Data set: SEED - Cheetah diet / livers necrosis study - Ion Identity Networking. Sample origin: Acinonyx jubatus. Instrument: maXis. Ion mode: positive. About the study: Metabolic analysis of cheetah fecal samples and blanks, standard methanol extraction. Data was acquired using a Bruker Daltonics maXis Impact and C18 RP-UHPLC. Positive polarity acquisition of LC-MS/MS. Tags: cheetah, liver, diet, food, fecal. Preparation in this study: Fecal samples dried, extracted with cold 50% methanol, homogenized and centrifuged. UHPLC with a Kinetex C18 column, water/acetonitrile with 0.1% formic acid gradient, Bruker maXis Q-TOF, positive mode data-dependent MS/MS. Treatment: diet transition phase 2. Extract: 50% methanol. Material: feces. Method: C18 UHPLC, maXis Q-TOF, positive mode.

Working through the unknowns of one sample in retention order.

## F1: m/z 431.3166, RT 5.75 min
x=119.0860 y=100 <C9H11+> | x=135.0810 y=59 <C9H11O+> | x=395.2956 y=40 <C27H39O2+ (loss of 2 H2O)> | x=377.2837 y=25 <C27H37O+ (loss of 3 H2O)> | x=145.1007 y=23 <C11H13+> | x=396.2975 y=18 | x=413.3072 y=17 | x=133.1019 y=15 <C10H13+> | x=107.0865 y=13 <C8H11+> | x=287.2032 y=13 | x=269.1915 y=13 | x=171.1154 y=12 | x=349.2873 y=12 | x=355.2637 y=12 <C24H35O2+ (loss of C3H8O2)> | x=225.1651 y=12 | x=169.1007 y=12 <C13H13+> | x=229.1584 y=11 <C16H21O+> | x=135.1199 y=11
Which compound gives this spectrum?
Ion C27H43O4+, likely [M+H]+ of C27H42O4; structure open. Confidence 0.82.

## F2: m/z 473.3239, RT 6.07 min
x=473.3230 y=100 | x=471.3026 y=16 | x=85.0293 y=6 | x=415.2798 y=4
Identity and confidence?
The ion is C27H46NaO5+. This scan alone may not settle the call.

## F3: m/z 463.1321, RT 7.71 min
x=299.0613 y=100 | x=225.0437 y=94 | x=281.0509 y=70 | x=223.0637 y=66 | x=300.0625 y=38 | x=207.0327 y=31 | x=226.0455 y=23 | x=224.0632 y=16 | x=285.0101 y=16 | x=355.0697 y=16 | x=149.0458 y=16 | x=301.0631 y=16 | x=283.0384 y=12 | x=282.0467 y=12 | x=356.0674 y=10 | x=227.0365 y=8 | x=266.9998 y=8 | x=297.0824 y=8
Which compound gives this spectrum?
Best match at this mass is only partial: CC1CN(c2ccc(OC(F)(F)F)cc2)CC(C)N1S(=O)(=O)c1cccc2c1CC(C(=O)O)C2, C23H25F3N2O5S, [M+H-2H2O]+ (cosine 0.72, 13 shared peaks). No formula scored well. Low-mass fragments fit 149.0458 C6H5N4O+.

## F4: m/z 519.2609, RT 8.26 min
x=519.2626 y=100 <C32H36N2NaO3+ (precursor)> | x=363.1707 y=20 <C22H23N2O3+> | x=251.0439 y=9 <C12H8N2NaO3+> | x=184.8879 y=8 | x=307.1107 y=8 <C21H16NaO+> | x=517.3798 y=5
Which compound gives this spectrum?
Ion formula probably C32H36N2NaO3+. This ion alone may not settle the call. Confidence 0.76.

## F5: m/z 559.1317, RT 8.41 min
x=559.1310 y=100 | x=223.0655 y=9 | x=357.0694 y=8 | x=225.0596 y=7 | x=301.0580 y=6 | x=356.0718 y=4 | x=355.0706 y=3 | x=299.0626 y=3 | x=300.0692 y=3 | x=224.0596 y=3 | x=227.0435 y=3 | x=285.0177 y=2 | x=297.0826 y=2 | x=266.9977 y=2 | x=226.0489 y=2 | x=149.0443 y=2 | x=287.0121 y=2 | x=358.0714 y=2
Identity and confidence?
Reads as siloxane background ion. This scan alone may not settle the call. Confidence 0.93.

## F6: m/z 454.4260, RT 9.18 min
x=270.3153 y=100 <C18H40N+> | x=138.1280 y=75 <C9H16N+> | x=166.1225 y=73 <C10H16NO+> | x=184.1330 y=44 <C10H18NO2+> | x=408.4196 y=30 <C27H54NO+ (loss of CH2O2)> | x=436.4151 y=23 <C28H54NO2+ (loss of H2O)> | x=271.3209 y=21 | x=268.3005 y=20 <C18H38N+> | x=437.4204 y=13 | x=121.1011 y=11 <C9H13+> | x=409.4256 y=11 | x=93.0703 y=7 <C7H9+> | x=167.1268 y=7 | x=85.1007 y=5 <C6H13+> | x=185.1353 y=5 | x=139.1317 y=4 | x=272.3217 y=4 | x=269.3043 y=4
What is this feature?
[M+H]+ of C28H55NO3; a weak lead is 10-(octadecylamino)-10-oxodecanoic acid, CCCCCCCCCCCCCCCCCCNC(=O)CCCCCCCCC(=O)O or something close to it. Class: Fatty Acyls. Confidence 0.69.
Possible structures for C28H55NO3 [M+H]+ (probability): 10-(octadecylamino)-10-oxodecanoic acid, CCCCCCCCCCCCCCCCCCNC(=O)CCCCCCCCC(=O)O (69%) | none of these (31%)

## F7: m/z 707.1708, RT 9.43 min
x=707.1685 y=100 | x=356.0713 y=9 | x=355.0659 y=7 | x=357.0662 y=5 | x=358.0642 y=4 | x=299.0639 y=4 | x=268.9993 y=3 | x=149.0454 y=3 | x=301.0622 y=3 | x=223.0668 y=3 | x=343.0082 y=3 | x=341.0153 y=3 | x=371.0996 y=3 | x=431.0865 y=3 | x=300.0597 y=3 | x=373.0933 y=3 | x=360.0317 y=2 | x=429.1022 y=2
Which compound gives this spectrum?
Reads as siloxane background ion. This scan alone may not settle the call. Confidence 0.92.

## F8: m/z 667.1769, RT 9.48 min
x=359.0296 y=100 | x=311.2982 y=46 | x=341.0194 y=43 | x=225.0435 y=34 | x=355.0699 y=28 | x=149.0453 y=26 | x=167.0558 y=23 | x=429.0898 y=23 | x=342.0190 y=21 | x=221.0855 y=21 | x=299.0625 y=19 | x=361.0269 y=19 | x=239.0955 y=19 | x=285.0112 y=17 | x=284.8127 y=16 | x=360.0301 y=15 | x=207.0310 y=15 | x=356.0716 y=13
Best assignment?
Reads as siloxane background ion. Confidence 0.95.

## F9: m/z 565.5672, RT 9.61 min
x=310.3117 y=100 <C20H40NO+> | x=282.2804 y=77 <C18H36NO+> | x=283.2833 y=24 | x=299.3035 y=22 | x=311.3141 y=20 | x=281.2960 y=15 <C18H37N2+> | x=327.3347 y=15 | x=309.3267 y=11 <C20H41N2+> | x=565.5663 y=9 <C36H73N2O2+ (precursor)> | x=300.3076 y=6 | x=328.3397 y=4 | x=312.3155 y=4 | x=284.2893 y=3 | x=184.8872 y=2 | x=563.4044 y=2
What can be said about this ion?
Ion formula probably C36H73N2O2+. The call may need more than this one scan. Confidence 0.83.
Possible structures for C36H72N2O2 [M+H]+ (probability): N-[2-(hexadecanoylamino)ethyl]octadecanamide, CCCCCCCCCCCCCCCCCC(=O)NCCNC(=O)CCCCCCCCCCCCCCC (11%) | CCCCCCCCCCCCCCCC(=O)NCCN(CC)C(=O)CCCCCCCCCCCCCCC (in silico) (5%) | none of these (84%)

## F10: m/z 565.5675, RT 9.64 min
x=282.2800 y=100 <C18H36NO+> | x=310.3112 y=92 <C20H40NO+> | x=327.3376 y=21 <C20H43N2O+> | x=299.3060 y=20 <C18H39N2O+> | x=283.2832 y=19 | x=309.3274 y=19 <C20H41N2+> | x=311.3138 y=17 | x=281.2953 y=13 <C18H37N2+> | x=565.5673 y=9 <C36H73N2O2+ (precursor)> | x=328.3395 y=6 | x=300.3097 y=5
Annotation?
Likely N-[2-(hexadecanoylamino)ethyl]octadecanamide, CCCCCCCCCCCCCCCCCC(=O)NCCNC(=O)CCCCCCCCCCCCCCC or a close isomer (C36H72N2O2, [M+H]+). Class: Fatty Acyls. Confidence 0.73.
Possible structures for C36H72N2O2 [M+H]+ (probability): N-[2-(hexadecanoylamino)ethyl]octadecanamide, CCCCCCCCCCCCCCCCCC(=O)NCCNC(=O)CCCCCCCCCCCCCCC (73%) | none of these (27%)

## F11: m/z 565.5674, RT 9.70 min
x=282.2799 y=100 <C18H36NO+> | x=310.3114 y=94 <C20H40NO+> | x=299.3049 y=21 <C18H39N2O+> | x=311.3145 y=21 | x=327.3380 y=20 <C20H43N2O+> | x=283.2834 y=20 | x=309.3268 y=16 <C20H41N2+> | x=281.2956 y=14 <C18H37N2+> | x=565.5678 y=8 <C36H73N2O2+ (precursor)> | x=328.3405 y=6 | x=300.3087 y=5 | x=312.3173 y=2
Which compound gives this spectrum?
Likely N-[2-(hexadecanoylamino)ethyl]octadecanamide, CCCCCCCCCCCCCCCCCC(=O)NCCNC(=O)CCCCCCCCCCCCCCC or a close isomer (C36H72N2O2, [M+H]+). Class: Fatty Acyls. Confidence 0.73.
Possible structures for C36H72N2O2 [M+H]+ (probability): N-[2-(hexadecanoylamino)ethyl]octadecanamide, CCCCCCCCCCCCCCCCCC(=O)NCCNC(=O)CCCCCCCCCCCCCCC (73%) | none of these (27%)

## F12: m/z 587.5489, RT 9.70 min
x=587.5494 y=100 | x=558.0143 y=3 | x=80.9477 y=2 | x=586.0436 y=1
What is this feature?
The ion is C36H72N2NaO2+. This ion alone may not settle the call.

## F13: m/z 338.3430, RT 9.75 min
x=100.0759 y=100 <C5H10NO+> | x=102.0923 y=58 <C5H12NO+> | x=338.3444 y=41 <C22H44NO+ (precursor)> | x=121.1020 y=39 <C9H13+> | x=83.0864 y=36 <C6H11+> | x=321.3124 y=35 | x=111.1177 y=31 <C8H15+> | x=135.1170 y=29 <C10H15+>
Identity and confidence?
Ion C22H44NO+, likely [M+H]+ of C22H43NO; structure open. This scan alone may not settle the call. Confidence 0.74.

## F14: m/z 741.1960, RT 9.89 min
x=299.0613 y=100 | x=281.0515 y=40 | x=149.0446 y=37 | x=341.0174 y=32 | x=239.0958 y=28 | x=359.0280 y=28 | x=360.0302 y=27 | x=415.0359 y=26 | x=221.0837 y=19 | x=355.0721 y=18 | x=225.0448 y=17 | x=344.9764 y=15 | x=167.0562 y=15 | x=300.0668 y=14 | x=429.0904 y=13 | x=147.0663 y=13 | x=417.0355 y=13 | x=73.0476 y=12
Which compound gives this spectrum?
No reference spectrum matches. No formula scored well. Low-mass fragments fit 167.0562 C6H7N4O2+, 149.0446 C5H9O5+, 147.0663 C7H7N4+.

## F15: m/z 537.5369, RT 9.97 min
x=282.2802 y=100 <C18H36NO+> | x=283.2850 y=18 | x=299.3025 y=18 | x=355.0710 y=15 | x=281.2943 y=10 <C18H37N2+> | x=363.7923 y=10 | x=285.0079 y=10 | x=381.8024 y=10 | x=256.2607 y=9 | x=300.3111 y=8 | x=426.7943 y=7 | x=318.7972 y=7 | x=379.7875 y=7 | x=284.3039 y=6 | x=336.7998 y=6 | x=363.1740 y=5 | x=207.0329 y=5 | x=223.0591 y=5
Which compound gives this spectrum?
Likely N-[2-(hexadecanoylamino)ethyl]hexadecanamide, CCCCCCCCCCCCCCCC(=O)NCCNC(=O)CCCCCCCCCCCCCCC or a close isomer (C34H68N2O2, [M+H]+). Class: Fatty Acyls. Confidence 0.71.
Possible structures for C34H68N2O2 [M+H]+ (probability): N-[2-(hexadecanoylamino)ethyl]hexadecanamide, CCCCCCCCCCCCCCCC(=O)NCCNC(=O)CCCCCCCCCCCCCCC (71%) | none of these (29%)
